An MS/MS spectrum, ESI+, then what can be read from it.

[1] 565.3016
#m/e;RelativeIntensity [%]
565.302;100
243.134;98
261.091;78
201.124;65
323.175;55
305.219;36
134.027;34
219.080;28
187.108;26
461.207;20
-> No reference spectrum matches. No confident formula. Elutes at 2.1 min.

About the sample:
Organism or sample type: Streptomyces sp.
Mass spectrometer: Q Exactive
Material: culture extract
Time: 14 days
Medium: ISP-2 agar
Method: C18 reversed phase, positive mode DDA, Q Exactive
Extract: methanol
Title: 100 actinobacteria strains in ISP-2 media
